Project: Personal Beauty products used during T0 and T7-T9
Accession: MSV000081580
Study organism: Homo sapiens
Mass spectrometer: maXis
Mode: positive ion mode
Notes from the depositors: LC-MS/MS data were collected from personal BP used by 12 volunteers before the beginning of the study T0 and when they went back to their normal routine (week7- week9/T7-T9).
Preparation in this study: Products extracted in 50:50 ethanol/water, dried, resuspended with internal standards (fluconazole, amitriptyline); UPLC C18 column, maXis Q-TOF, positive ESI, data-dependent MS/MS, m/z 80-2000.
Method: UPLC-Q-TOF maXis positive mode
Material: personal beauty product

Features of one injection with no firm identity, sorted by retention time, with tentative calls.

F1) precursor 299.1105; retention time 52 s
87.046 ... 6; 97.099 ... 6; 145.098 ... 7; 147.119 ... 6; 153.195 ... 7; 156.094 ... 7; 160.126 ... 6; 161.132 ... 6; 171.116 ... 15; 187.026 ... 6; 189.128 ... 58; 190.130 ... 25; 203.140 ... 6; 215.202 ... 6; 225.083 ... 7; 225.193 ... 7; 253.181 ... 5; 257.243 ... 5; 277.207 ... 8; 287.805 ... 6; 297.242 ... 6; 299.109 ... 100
Ion formula C12H20NaO7+; adduct and structure open. This ion alone may not settle the call.

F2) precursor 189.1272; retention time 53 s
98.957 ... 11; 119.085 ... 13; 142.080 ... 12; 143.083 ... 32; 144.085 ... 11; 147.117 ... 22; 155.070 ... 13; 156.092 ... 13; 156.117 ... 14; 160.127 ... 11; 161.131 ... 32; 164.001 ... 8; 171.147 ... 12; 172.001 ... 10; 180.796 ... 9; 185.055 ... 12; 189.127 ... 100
Ion formula probably C13H17O+. A better scan would help confirm this.

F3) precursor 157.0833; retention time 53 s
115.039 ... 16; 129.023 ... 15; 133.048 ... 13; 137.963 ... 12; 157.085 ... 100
Ion formula probably C6H14NaO3+. This ion alone may not settle the call.

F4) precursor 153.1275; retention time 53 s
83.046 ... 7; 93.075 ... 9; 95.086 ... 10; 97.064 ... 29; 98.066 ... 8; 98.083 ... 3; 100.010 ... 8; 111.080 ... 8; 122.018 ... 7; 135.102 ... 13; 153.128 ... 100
Ion formula C10H17O+; adduct and structure open. May be an in-source fragment.

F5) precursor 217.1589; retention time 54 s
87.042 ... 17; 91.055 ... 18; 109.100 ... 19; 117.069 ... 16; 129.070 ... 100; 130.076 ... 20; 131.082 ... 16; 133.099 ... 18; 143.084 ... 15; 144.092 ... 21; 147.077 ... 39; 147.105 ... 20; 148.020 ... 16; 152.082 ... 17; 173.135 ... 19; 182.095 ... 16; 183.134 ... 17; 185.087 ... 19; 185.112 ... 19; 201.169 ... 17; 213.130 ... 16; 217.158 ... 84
Ion formula probably C15H21O+. Much of the strong signal is not assigned to this ion.

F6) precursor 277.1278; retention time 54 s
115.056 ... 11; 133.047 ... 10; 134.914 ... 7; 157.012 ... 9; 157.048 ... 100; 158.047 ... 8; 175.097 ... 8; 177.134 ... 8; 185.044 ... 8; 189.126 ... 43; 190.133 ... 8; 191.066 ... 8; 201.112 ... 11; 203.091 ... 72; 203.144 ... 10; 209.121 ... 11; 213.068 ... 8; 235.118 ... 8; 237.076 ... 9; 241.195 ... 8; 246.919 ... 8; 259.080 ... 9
[M+H]+ of C12H20O7; best candidate, uncertain: Triethyl citrate, CCOC(=O)CC(O)(CC(=O)OCC)C(=O)OCC. Likely class: Carboxylic acids and derivatives.
Structure candidates for C12H20O7 [M+H]+, most likely first: Triethyl citrate, CCOC(=O)CC(O)(CC(=O)OCC)C(=O)OCC, p=62%; other, p=38%
Peak formulas, by exact mass: 157.048: C7H9O4+; 175.097: C8H15O4+; 201.112: C10H17O4+; 203.091: C9H15O5+; 235.118: C10H19O6+

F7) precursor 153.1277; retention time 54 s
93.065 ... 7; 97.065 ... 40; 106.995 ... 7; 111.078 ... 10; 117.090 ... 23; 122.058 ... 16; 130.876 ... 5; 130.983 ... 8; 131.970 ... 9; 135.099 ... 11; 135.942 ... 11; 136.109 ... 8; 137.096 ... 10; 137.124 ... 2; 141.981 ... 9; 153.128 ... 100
Ion formula probably C10H17O+. May be an in-source fragment.

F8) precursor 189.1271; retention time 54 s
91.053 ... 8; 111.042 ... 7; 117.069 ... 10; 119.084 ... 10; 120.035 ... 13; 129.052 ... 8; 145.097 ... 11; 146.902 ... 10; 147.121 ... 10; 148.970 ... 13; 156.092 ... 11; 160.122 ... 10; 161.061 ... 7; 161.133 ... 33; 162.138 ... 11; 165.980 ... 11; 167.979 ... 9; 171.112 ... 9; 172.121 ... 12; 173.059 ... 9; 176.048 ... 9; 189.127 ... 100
Ion formula probably C13H17O+.
